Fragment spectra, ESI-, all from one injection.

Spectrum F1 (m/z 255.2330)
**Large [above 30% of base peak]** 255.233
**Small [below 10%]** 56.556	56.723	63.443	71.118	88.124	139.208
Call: Best ion formula, uncertain: C16H31O2-. This scan alone may not settle the call. Retention 1.6 min.

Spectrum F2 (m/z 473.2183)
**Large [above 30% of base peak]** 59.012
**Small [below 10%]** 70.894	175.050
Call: Best ion formula, uncertain: C26H33O8-. This scan alone may not settle the call. Retention 1.7 min.

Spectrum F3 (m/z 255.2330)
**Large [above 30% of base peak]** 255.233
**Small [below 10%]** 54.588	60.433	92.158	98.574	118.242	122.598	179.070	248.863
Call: Best ion formula, uncertain: C16H31O2-. This scan alone may not settle the call. Retention 1.8 min.

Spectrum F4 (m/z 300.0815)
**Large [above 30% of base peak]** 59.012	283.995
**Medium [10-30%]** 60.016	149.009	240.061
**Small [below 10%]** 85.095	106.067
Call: Losses from the precursor: C2H4O2 to 240.061. By mass alone: 106.067 C7H8N-. Retention 1.8 min.

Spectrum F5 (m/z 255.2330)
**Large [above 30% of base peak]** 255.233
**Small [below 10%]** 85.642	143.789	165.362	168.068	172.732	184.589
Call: Best ion formula, uncertain: C16H31O2-. This scan alone may not settle the call. Retention 1.9 min.

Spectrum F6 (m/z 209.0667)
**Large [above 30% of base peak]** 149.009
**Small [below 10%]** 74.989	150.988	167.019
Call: Candidate ion formulas, none certain: C6H8F3N4O- 0.65. If right, neutral C6H9F3N4O, [M-H]-. Retention 2.0 min.

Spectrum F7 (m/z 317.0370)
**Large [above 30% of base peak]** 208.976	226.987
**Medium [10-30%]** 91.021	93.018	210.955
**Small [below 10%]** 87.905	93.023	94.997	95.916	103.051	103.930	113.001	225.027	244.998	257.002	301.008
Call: Reads as inorganic or metal-containing ion. Retention 2.0 min.

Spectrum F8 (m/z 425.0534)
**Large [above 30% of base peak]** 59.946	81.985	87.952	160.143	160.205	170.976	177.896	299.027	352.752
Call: Reads as inorganic or metal-containing ion. Retention 2.0 min.

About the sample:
Organism: Homo sapiens
Acquired on: Thermo Scientific Q Exactive Orbitrap
Preparation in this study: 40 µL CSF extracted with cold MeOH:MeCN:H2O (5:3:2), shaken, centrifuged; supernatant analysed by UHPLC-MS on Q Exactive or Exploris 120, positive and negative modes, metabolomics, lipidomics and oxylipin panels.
Material: cerebrospinal fluid
Method: lipidomics negative mode
Time: 1 month after transplantation
Clinical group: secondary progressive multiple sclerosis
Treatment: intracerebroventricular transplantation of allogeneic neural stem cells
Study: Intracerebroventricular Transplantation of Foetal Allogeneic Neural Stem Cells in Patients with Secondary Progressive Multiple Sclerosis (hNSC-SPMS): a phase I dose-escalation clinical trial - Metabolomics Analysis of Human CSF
